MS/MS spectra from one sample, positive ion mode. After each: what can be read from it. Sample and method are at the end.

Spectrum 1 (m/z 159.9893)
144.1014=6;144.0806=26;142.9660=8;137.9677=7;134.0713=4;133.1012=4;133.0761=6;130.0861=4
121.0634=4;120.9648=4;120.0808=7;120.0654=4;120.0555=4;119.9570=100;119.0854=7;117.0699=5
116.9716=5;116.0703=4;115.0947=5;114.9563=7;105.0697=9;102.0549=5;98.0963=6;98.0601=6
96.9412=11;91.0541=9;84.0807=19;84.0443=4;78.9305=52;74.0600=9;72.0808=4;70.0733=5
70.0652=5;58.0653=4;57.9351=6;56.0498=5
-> Likely inorganic or metal-containing ion. A better scan would help confirm this. RT 5.7 min.

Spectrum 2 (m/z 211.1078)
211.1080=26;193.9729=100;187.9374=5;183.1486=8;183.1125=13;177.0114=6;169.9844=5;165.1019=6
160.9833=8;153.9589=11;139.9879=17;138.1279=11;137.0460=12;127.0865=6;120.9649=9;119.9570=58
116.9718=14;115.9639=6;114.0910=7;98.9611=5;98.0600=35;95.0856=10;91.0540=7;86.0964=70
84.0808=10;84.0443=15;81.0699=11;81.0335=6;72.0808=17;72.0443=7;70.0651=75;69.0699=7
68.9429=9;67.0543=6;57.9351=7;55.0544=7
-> Tentative composition C10H15N2O3+. RT 5.7 min.
Fragment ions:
  m/z 55.0544 C4H7+
  m/z 67.0543 C5H7+
  m/z 69.0699 C5H9+
  m/z 70.0651 C4H8N+
  m/z 72.0443 C3H6NO+
  m/z 72.0808 C4H10N+
  m/z 81.0335 C5H5O+
  m/z 81.0699 C6H9+
  m/z 84.0443 C4H6NO+
  m/z 84.0808 C5H10N+
  m/z 86.0964 C5H12N+
  m/z 91.0540 C7H7+
  m/z 95.0856 C7H11+
  m/z 98.0600 C5H8NO+
  m/z 114.0910 C6H12NO+ (C4H3NO2 lost)
  m/z 127.0865 C6H11N2O+ (C4H4O2 lost)
  m/z 137.0460 C7H7NO2+•
  m/z 165.1019 C9H13N2O+ (CH2O2 lost)
  m/z 183.1125 C9H15N2O2+ (CO lost)
  m/z 211.1080 C10H15N2O3+ (precursor)

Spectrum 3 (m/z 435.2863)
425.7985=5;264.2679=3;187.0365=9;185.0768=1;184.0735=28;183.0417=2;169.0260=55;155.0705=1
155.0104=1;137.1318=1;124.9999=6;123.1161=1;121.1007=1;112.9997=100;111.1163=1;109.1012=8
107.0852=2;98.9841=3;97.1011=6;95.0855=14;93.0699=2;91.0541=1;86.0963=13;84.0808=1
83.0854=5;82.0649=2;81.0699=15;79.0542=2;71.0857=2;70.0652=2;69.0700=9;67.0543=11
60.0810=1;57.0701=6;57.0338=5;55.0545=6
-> Fragments with one fitting formula: 109.1012 C8H13+, 97.1011 C7H13+, 95.0855 C7H11+, 86.0963 C5H12N+, 81.0699 C6H9+, 69.0700 C5H9+, 67.0543 C5H7+, 57.0701 C4H9+, 55.0545 C4H7+. RT 5.8 min.

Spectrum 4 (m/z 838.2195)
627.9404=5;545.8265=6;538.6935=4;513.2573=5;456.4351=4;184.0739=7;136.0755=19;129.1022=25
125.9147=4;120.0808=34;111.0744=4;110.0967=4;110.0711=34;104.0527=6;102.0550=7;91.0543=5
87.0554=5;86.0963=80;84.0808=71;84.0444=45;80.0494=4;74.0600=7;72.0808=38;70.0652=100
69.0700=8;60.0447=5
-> Fragments with one fitting formula: 136.0755 C8H10NO+, 129.1022 C6H13N2O+, 120.0808 C8H10N+, 110.0711 C5H8N3+, 102.0550 C4H8NO2+, 91.0543 C7H7+, 86.0963 C5H12N+, 84.0808 C5H10N+, 84.0444 C4H6NO+, 74.0600 C3H8NO+, 72.0808 C4H10N+, 70.0652 C4H8N+, 69.0700 C5H9+. Often a marker: 136.0755 (tyrosine immonium), 120.0808 (phenylalanine immonium), 110.0711 (histidine immonium); isomers are possible. RT 5.9 min.

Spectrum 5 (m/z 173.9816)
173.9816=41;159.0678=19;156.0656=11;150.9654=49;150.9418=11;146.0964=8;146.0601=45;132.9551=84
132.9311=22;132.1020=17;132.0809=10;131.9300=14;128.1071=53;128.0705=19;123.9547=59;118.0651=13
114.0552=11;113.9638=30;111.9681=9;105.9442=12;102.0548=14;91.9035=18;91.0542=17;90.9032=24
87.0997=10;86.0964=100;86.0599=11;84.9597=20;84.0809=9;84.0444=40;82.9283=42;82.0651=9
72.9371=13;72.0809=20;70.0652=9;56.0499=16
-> No confident match or formula. RT 5.9 min.

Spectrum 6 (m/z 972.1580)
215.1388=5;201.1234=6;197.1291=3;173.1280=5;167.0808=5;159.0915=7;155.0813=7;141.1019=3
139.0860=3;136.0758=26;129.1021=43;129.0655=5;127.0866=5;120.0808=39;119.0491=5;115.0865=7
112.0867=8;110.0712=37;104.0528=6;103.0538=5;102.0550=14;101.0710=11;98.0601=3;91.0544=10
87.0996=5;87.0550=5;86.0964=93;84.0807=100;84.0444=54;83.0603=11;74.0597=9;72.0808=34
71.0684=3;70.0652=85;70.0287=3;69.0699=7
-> Fragments with one fitting formula: 159.0915 C10H11N2+, 155.0813 C7H11N2O2+, 136.0758 C8H10NO+, 129.1021 C6H13N2O+, 120.0808 C8H10N+, 115.0865 C5H11N2O+, 112.0867 C5H10N3+, 110.0712 C5H8N3+, 102.0550 C4H8NO2+, 101.0710 C4H9N2O+, 91.0544 C7H7+, 86.0964 C5H12N+, 84.0807 C5H10N+, 84.0444 C4H6NO+, 83.0603 C4H7N2+, 74.0597 C3H8NO+, 72.0808 C4H10N+, 70.0652 C4H8N+, 69.0699 C5H9+. Often a marker: 136.0758 (tyrosine immonium), 120.0808 (phenylalanine immonium), 110.0712 (histidine immonium); isomers are possible. RT 5.9 min.

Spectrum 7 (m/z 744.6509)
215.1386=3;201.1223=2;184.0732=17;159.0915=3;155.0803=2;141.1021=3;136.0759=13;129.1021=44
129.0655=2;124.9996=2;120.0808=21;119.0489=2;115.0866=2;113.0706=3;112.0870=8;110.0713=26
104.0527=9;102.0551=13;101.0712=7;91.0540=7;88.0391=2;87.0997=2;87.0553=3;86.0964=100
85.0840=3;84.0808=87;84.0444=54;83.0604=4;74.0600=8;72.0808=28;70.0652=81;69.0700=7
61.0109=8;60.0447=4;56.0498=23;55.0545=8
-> Fragments with one fitting formula: 136.0759 C8H10NO+, 129.1021 C6H13N2O+, 120.0808 C8H10N+, 110.0713 C5H8N3+, 102.0551 C4H8NO2+, 101.0712 C4H9N2O+, 91.0540 C7H7+, 86.0964 C5H12N+, 84.0808 C5H10N+, 84.0444 C4H6NO+, 74.0600 C3H8NO+, 72.0808 C4H10N+, 70.0652 C4H8N+, 69.0700 C5H9+, 56.0498 C3H6N+, 55.0545 C4H7+. Often a marker: 120.0808 (phenylalanine immonium), 110.0713 (histidine immonium), 84.0808 (lysine or pipecolate immonium); isomers are possible. RT 5.9 min.

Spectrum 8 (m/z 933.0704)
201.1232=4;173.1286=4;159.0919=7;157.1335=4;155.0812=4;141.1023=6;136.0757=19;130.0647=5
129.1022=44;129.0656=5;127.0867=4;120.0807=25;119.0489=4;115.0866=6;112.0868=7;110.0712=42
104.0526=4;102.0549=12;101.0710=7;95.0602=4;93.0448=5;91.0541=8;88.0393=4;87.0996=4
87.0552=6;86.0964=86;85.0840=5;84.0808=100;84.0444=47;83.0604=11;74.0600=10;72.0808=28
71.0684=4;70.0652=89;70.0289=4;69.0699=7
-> Fragments with one fitting formula: 159.0919 C10H11N2+, 141.1023 C7H13N2O+, 136.0757 C8H10NO+, 130.0647 C9H8N+, 129.1022 C6H13N2O+, 120.0807 C8H10N+, 115.0866 C5H11N2O+, 112.0868 C5H10N3+, 110.0712 C5H8N3+, 102.0549 C4H8NO2+, 101.0710 C4H9N2O+, 93.0448 C5H5N2+, 91.0541 C7H7+, 87.0552 C3H7N2O+, 86.0964 C5H12N+, 84.0808 C5H10N+, 84.0444 C4H6NO+, 83.0604 C4H7N2+, 74.0600 C3H8NO+, 72.0808 C4H10N+, 70.0652 C4H8N+, 69.0699 C5H9+. Often a marker: 136.0757 (tyrosine immonium), 120.0807 (phenylalanine immonium), 110.0712 (histidine immonium); isomers are possible. RT 6.0 min.

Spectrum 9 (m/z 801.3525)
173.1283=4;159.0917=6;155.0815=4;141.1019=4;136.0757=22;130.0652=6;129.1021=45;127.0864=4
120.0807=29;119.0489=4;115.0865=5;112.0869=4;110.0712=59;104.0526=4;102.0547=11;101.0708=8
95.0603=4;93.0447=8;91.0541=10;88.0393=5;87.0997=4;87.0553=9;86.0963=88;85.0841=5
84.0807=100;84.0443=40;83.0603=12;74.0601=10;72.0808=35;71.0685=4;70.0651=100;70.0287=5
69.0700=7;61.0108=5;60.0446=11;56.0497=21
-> Fragments with one fitting formula: 159.0917 C10H11N2+, 136.0757 C8H10NO+, 130.0652 C9H8N+, 129.1021 C6H13N2O+, 120.0807 C8H10N+, 110.0712 C5H8N3+, 102.0547 C4H8NO2+, 101.0708 C4H9N2O+, 93.0447 C5H5N2+, 91.0541 C7H7+, 87.0553 C3H7N2O+, 86.0963 C5H12N+, 84.0807 C5H10N+, 84.0443 C4H6NO+, 83.0603 C4H7N2+, 74.0601 C3H8NO+, 72.0808 C4H10N+, 70.0651 C4H8N+, 69.0700 C5H9+, 60.0446 C2H6NO+, 56.0497 C3H6N+. Often a marker: 136.0757 (tyrosine immonium), 120.0807 (phenylalanine immonium), 110.0712 (histidine immonium); isomers are possible. RT 6.0 min.

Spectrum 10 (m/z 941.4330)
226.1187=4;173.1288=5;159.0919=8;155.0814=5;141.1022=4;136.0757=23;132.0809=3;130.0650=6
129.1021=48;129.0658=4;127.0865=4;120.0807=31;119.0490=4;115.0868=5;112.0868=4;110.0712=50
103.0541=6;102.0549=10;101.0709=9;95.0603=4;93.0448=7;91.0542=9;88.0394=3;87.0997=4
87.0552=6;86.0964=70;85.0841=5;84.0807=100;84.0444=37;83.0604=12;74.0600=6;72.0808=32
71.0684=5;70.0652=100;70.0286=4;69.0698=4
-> Fragments with one fitting formula: 159.0919 C10H11N2+, 136.0757 C8H10NO+, 130.0650 C9H8N+, 129.1021 C6H13N2O+, 120.0807 C8H10N+, 110.0712 C5H8N3+, 103.0541 C8H7+, 102.0549 C4H8NO2+, 101.0709 C4H9N2O+, 93.0448 C5H5N2+, 91.0542 C7H7+, 87.0552 C3H7N2O+, 86.0964 C5H12N+, 84.0807 C5H10N+, 84.0444 C4H6NO+, 83.0604 C4H7N2+, 74.0600 C3H8NO+, 72.0808 C4H10N+, 70.0652 C4H8N+. Often a marker: 136.0757 (tyrosine immonium), 120.0807 (phenylalanine immonium), 110.0712 (histidine immonium); isomers are possible. RT 6.0 min.

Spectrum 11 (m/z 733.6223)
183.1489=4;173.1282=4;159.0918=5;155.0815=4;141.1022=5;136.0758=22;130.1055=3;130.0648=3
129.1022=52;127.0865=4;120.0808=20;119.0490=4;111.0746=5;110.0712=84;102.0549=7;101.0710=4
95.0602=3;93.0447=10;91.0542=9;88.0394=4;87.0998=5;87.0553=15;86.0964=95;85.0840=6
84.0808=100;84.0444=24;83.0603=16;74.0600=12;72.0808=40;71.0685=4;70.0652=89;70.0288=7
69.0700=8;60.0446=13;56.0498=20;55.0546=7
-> Fragments with one fitting formula: 141.1022 C7H13N2O+, 136.0758 C8H10NO+, 129.1022 C6H13N2O+, 120.0808 C8H10N+, 110.0712 C5H8N3+, 102.0549 C4H8NO2+, 93.0447 C5H5N2+, 91.0542 C7H7+, 87.0553 C3H7N2O+, 86.0964 C5H12N+, 84.0808 C5H10N+, 84.0444 C4H6NO+, 83.0603 C4H7N2+, 74.0600 C3H8NO+, 72.0808 C4H10N+, 70.0652 C4H8N+, 70.0288 C3H4NO+, 69.0700 C5H9+, 60.0446 C2H6NO+, 56.0498 C3H6N+, 55.0546 C4H7+. Often a marker: 136.0758 (tyrosine immonium), 120.0808 (phenylalanine immonium), 110.0712 (histidine immonium); isomers are possible. RT 6.1 min.

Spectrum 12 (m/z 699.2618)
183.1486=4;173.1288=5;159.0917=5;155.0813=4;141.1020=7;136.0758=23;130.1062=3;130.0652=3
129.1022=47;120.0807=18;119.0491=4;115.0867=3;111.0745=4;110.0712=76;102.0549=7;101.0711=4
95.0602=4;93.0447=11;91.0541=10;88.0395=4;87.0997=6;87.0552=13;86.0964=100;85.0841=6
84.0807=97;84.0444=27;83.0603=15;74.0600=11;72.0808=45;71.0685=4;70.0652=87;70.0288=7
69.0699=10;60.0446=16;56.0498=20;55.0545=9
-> Fragments with one fitting formula: 141.1020 C7H13N2O+, 136.0758 C8H10NO+, 129.1022 C6H13N2O+, 120.0807 C8H10N+, 110.0712 C5H8N3+, 102.0549 C4H8NO2+, 93.0447 C5H5N2+, 91.0541 C7H7+, 87.0552 C3H7N2O+, 86.0964 C5H12N+, 84.0807 C5H10N+, 84.0444 C4H6NO+, 83.0603 C4H7N2+, 74.0600 C3H8NO+, 72.0808 C4H10N+, 70.0652 C4H8N+, 70.0288 C3H4NO+, 69.0699 C5H9+, 60.0446 C2H6NO+, 56.0498 C3H6N+, 55.0545 C4H7+. Often a marker: 136.0758 (tyrosine immonium), 120.0807 (phenylalanine immonium), 110.0712 (histidine immonium); isomers are possible. RT 6.1 min.

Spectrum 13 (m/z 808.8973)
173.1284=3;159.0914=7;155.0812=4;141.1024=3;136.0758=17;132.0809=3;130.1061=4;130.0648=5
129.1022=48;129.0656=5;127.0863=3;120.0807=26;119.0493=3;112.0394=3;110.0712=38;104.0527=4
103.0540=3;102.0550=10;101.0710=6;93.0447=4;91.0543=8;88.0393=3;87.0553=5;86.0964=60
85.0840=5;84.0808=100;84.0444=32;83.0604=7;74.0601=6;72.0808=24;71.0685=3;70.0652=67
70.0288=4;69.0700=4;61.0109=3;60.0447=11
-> Fragments with one fitting formula: 159.0914 C10H11N2+, 136.0758 C8H10NO+, 129.1022 C6H13N2O+, 120.0807 C8H10N+, 110.0712 C5H8N3+, 102.0550 C4H8NO2+, 101.0710 C4H9N2O+, 91.0543 C7H7+, 87.0553 C3H7N2O+, 86.0964 C5H12N+, 84.0808 C5H10N+, 84.0444 C4H6NO+, 83.0604 C4H7N2+, 74.0601 C3H8NO+, 72.0808 C4H10N+, 70.0652 C4H8N+, 60.0447 C2H6NO+. Often a marker: 136.0758 (tyrosine immonium), 120.0807 (phenylalanine immonium), 110.0712 (histidine immonium); isomers are possible. RT 6.1 min.

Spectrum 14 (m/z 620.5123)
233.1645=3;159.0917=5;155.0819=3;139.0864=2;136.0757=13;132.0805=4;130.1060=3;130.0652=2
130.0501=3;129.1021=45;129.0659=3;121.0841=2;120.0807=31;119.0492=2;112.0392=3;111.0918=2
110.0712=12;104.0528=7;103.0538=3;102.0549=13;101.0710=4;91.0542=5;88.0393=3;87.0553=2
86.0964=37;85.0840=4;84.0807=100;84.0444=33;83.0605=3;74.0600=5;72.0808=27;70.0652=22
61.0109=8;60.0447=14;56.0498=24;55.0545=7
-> Fragments with one fitting formula: 136.0757 C8H10NO+, 129.1021 C6H13N2O+, 120.0807 C8H10N+, 110.0712 C5H8N3+, 102.0549 C4H8NO2+, 91.0542 C7H7+, 86.0964 C5H12N+, 84.0807 C5H10N+, 84.0444 C4H6NO+, 72.0808 C4H10N+, 70.0652 C4H8N+, 60.0447 C2H6NO+, 56.0498 C3H6N+, 55.0545 C4H7+. Often a marker: 120.0807 (phenylalanine immonium), 86.0964 (leucine or isoleucine immonium), 84.0807 (lysine or pipecolate immonium); isomers are possible. RT 6.2 min.

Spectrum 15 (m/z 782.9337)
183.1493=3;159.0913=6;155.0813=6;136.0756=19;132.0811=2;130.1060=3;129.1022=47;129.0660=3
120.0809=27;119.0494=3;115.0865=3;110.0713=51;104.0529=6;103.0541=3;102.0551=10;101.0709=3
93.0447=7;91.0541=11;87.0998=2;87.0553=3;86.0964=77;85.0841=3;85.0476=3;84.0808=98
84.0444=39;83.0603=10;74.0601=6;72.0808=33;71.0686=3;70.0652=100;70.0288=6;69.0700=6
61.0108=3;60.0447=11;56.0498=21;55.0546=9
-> Fragments with one fitting formula: 159.0913 C10H11N2+, 155.0813 C7H11N2O2+, 136.0756 C8H10NO+, 129.1022 C6H13N2O+, 120.0809 C8H10N+, 110.0713 C5H8N3+, 102.0551 C4H8NO2+, 93.0447 C5H5N2+, 91.0541 C7H7+, 86.0964 C5H12N+, 84.0808 C5H10N+, 84.0444 C4H6NO+, 83.0603 C4H7N2+, 74.0601 C3H8NO+, 72.0808 C4H10N+, 70.0652 C4H8N+, 70.0288 C3H4NO+, 69.0700 C5H9+, 60.0447 C2H6NO+, 56.0498 C3H6N+, 55.0546 C4H7+. Often a marker: 136.0756 (tyrosine immonium), 120.0809 (phenylalanine immonium), 110.0713 (histidine immonium); isomers are possible. RT 6.2 min.

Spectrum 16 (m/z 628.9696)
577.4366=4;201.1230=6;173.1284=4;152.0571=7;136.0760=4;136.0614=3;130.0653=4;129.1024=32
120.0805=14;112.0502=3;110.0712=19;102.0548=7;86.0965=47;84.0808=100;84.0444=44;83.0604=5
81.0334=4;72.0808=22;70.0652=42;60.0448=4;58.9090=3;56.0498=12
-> Fragments with one fitting formula: 129.1024 C6H13N2O+, 120.0805 C8H10N+, 110.0712 C5H8N3+, 102.0548 C4H8NO2+, 86.0965 C5H12N+, 84.0808 C5H10N+, 84.0444 C4H6NO+, 83.0604 C4H7N2+, 72.0808 C4H10N+, 70.0652 C4H8N+, 56.0498 C3H6N+. Often a marker: 110.0712 (histidine immonium), 86.0965 (leucine or isoleucine immonium), 84.0808 (lysine or pipecolate immonium); isomers are possible. RT 6.2 min.

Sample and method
Organism or sample type: Mus musculus
Instrument: Q Exactive
Treatment: uninfected control
Distance from anus: 25 cm
Material: small intestine tissue
Method: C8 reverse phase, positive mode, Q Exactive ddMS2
Health: healthy
Setting: jejunum
Time: 12 days post infection
Title: Mice GIMap Small-Intestine Positive
Accession: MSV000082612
